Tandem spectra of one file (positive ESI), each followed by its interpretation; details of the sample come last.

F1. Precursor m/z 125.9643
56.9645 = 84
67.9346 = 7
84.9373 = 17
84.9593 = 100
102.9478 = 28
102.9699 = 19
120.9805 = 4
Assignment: Likely inorganic or metal-containing ion. tR 38 s.

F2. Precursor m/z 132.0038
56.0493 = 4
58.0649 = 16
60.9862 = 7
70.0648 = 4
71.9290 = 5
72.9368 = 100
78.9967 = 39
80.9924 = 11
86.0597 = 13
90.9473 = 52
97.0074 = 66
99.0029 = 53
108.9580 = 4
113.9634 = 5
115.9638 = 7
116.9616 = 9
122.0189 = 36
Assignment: No formula scored well. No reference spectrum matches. tR 40 s.

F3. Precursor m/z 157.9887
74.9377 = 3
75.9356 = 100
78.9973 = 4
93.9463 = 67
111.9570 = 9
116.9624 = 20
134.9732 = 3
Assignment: Likely inorganic or metal-containing ion. tR 41 s.

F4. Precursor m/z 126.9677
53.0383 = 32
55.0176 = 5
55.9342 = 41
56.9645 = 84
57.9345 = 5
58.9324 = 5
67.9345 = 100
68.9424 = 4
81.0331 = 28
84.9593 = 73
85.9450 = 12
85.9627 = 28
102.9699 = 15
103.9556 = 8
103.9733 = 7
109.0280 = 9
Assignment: No formula scored well. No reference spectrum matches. tR 41 s.

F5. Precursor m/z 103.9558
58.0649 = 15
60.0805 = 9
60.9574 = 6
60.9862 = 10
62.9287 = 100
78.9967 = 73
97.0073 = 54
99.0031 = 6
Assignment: No formula scored well. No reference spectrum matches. tR 43 s.

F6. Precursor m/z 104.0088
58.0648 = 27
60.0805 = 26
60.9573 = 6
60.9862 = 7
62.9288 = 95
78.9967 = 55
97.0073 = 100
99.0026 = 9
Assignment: No formula scored well. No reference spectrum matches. tR 44 s.

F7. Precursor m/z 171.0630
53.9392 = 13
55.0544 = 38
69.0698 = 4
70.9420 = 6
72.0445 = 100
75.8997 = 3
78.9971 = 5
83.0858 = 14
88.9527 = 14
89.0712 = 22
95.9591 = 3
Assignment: Best ion formula, uncertain: C6H12NaO4+. This spectrum alone may not be enough to confirm it. Much of the strong signal is not assigned to this ion. tR 45 s.

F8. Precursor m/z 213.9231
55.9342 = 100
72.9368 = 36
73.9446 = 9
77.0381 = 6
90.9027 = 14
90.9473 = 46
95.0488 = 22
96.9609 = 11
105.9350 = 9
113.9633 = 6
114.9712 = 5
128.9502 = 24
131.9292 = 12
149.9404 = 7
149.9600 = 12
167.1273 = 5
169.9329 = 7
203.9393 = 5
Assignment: Likely inorganic or metal-containing ion. tR 49 s.

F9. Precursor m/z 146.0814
55.9342 = 13
56.0493 = 15 "C3H6N+"
59.9300 = 11
60.9379 = 7
62.9289 = 5
63.9274 = 3
70.0649 = 5 "C4H8N+"
72.0805 = 4
72.9368 = 16
73.0281 = 3
74.0598 = 6 "C3H8NO+"
77.9405 = 8
82.0648 = 99 "C5H8N+"
90.9474 = 10
100.0754 = 100 "C5H10NO+"
100.9566 = 8
118.0860 = 11 "C5H12NO2+"
118.9670 = 7
146.0813 = 3 "precursor"
Assignment: Tentatively CN1CC(O)CC1C(=O)O (C6H11NO3, [M+H]+). Likely class: Carboxylic acids and derivatives. tR 49 s.
Chance of each structure for C6H11NO3 [M+H]+: CN1CC(O)CC1C(=O)O (0.59) | O=C(O)C1CCC(O)CN1 (0.07) | (4-hydroxy-1-methylpyrrolidin-2-yl) formate, CN1CC(O)CC1OC=O (0.04) | none of these (0.30)

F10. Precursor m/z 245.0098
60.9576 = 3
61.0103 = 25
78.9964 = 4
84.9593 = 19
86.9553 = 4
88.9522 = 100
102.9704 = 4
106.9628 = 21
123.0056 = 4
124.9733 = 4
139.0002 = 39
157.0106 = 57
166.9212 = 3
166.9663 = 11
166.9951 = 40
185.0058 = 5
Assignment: Ranked ion formulas (unconfirmed): C13H9OS2+ (score 0.14, explains 45%). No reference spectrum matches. tR 57 s.

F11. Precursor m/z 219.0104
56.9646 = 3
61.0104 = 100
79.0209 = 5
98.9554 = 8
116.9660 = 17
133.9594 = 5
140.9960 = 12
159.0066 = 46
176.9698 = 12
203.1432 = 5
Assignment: Ranked ion formulas (unconfirmed): C6H8ClN4OS+ (score 0.15, explains 54%). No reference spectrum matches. tR 60 s.

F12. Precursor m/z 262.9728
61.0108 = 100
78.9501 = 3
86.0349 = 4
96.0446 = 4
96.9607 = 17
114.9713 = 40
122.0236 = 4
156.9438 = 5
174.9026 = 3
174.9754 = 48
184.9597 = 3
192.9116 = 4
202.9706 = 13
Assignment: Likely inorganic or metal-containing ion. tR 60 s.

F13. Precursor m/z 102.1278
56.0494 = 4
56.9646 = 100
58.0649 = 93 "C3H8N+"
60.9574 = 26
62.9898 = 6
63.9975 = 12
72.0805 = 20 "C4H10N+"
74.0961 = 55 "C4H12N+"
78.9966 = 10
79.0173 = 3
87.9997 = 12
97.0068 = 8
102.1275 = 58 "precursor"
Assignment: Composition C6H16N+; not identified further. Likely class: Organonitrogen compounds. tR 60 s.

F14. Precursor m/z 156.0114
52.9399 = 5
55.9342 = 3
58.0648 = 4
65.0383 = 100 "C5H5+"
68.9348 = 3
68.9424 = 4
72.9368 = 44
73.9372 = 17
80.0491 = 19 "C5H6N+"
90.9473 = 27
91.9478 = 10
92.0491 = 52 "C6H6N+"
98.9555 = 3
100.9521 = 5
108.0440 = 26 "C6H6NO+"
110.0596 = 13
113.9636 = 4 "C3NO2S+"
114.9668 = 5
116.9657 = 7
118.9626 = 8
130.9813 = 3
132.9782 = 12
Assignment: Likely Sulfanilic acid, Nc1ccc(S(=O)(=O)O)cc1 or a close isomer (C6H7NO3S, [M+H-H2O]+). Likely class: Benzene and substituted derivatives. tR 74 s.
Chance of each structure for C6H7NO3S [M+H-H2O]+: Sulfanilic acid, Nc1ccc(S(=O)(=O)O)cc1 (0.42) | Aniline-2-sulfonic acid, Nc1ccccc1S(=O)(=O)O (0.06) | none of these (0.52)

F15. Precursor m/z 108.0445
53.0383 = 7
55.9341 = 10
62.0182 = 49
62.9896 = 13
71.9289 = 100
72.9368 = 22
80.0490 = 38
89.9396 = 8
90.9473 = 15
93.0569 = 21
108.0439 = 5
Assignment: Composition C6H6NO+; not identified further. May be an in-source fragment. Much of the strong signal is not assigned to this ion. tR 74 s.

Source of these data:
Method: Orbitrap ID-X, LC-MS/MS
Run type: standard
Project: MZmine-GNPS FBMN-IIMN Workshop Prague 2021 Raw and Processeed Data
